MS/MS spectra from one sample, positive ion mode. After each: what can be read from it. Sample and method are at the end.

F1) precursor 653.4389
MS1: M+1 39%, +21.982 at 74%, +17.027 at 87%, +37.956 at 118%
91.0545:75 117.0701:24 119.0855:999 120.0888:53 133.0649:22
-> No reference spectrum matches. Ranked ion formulas (unconfirmed): C33H66O10P+ (score 0.44, explains 83%); C40H61O7+ (score 0.27, explains 83%). Low-mass fragments fit 119.0855 C9H11+, 91.0545 C7H7+. Observed at 6.8 min. Collision energy 40.

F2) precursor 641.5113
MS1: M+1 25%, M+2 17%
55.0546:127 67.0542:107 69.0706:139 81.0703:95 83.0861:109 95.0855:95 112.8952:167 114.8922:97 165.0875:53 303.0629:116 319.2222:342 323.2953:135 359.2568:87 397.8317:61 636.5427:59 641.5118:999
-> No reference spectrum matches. No formula scored well. Low-mass fragments fit 95.0855 C7H11+, 83.0861 C6H11+, 81.0703 C6H9+, 67.0542 C5H7+, 55.0546 C4H7+. Observed at 7.3 min. Collision energy 40.

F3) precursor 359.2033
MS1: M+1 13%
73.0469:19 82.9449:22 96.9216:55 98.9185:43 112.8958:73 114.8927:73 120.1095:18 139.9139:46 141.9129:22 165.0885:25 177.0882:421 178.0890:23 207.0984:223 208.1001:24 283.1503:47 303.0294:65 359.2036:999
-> Ion formula probably C14H27N6O5+. Observed at 7.4 min. Collision energy 40.
Structure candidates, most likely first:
- COCN(CO)c1nc(N(COC)COC)nc(N(COC)COC)n1 as [M+H-H2O]+, p=0.30
- C=CN(COC)c1nc(N(CO)CCO)nc(N(COC)COC)n1 as [M+H]+, p=0.04
- not listed, p=0.66
Peaks:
- 165.0885 = C6H9N6+ (C8H18O5 lost)
- 177.0882 = C7H9N6+ (C7H18O5 lost)
- 207.0984 = C7H15N2O5+ (C7H12N4 lost)
- 359.2036 = C14H27N6O5+ precursor

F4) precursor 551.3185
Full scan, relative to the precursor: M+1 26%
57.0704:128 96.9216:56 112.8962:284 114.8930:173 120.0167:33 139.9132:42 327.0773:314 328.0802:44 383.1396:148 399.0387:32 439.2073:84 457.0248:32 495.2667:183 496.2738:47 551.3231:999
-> Ion formula C25H52KO10+; adduct and structure open. This ion alone may not settle the call. Observed at 7.4 min. Collision energy 40.

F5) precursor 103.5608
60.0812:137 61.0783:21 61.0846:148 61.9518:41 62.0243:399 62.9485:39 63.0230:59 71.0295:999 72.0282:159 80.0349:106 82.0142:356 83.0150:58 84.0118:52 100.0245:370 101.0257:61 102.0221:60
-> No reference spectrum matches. No formula scored well. The spectrum may be mixed. Observed at 7.5 min. Collision energy 40.

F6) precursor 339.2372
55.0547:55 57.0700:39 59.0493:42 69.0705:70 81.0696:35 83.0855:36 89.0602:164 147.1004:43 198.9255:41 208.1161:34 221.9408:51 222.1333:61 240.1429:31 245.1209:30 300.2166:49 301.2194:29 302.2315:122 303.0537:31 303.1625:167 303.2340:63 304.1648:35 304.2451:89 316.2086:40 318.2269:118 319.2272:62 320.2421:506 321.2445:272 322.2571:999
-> Ion formula C16H35O7+; adduct and structure open. A better scan would help confirm this. Much of the strong signal is not assigned to this ion. The spectrum may be mixed. Observed at 7.5 min. Collision energy 40.

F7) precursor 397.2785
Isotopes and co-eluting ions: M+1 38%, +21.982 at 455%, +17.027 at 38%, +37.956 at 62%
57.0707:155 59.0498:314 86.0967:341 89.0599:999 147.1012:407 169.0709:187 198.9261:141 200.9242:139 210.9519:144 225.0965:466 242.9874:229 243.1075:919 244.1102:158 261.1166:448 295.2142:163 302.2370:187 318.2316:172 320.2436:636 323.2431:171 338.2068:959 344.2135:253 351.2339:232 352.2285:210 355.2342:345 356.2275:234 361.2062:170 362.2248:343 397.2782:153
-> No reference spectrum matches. No formula scored well. Precursor loses C3H9N to 338.2068. Low-mass fragments fit 89.0599 C4H9O2+, 86.0967 C5H12N+. Often a marker: 89.0599 (polyethylene glycol unit), 86.0967 (leucine or isoleucine immonium); isomers are possible. Observed at 7.5 min. Collision energy 40.

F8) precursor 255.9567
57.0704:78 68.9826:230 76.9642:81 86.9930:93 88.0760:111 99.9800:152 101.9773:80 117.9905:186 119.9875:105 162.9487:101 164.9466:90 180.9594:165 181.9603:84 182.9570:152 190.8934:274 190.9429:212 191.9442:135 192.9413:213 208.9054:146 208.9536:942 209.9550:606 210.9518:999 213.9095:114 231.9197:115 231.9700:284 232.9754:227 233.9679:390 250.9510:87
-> Reads as inorganic or metal-containing ion. The spectrum may be mixed. Observed at 7.5 min. Collision energy 40.

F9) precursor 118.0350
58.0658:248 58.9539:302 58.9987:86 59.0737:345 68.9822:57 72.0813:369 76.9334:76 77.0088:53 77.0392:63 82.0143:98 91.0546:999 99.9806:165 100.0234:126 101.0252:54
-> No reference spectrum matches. No formula scored well. The spectrum may be mixed. Observed at 7.9 min. Collision energy 40.

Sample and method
Organism or sample type: Homo sapiens
Instrument: Thermo Q Exactive HF-X Orbitrap
Sample: genotype: non-targeting control shRNA; strain: SNU-668 Erastin-resistant; material: gastric cancer cells; method: positive ion mode; treatment: Control; chromatography: Reversed phase; ACQUITY UPLC HSS T3 (100 x 2.1 mm, 1.8 µm)
Study: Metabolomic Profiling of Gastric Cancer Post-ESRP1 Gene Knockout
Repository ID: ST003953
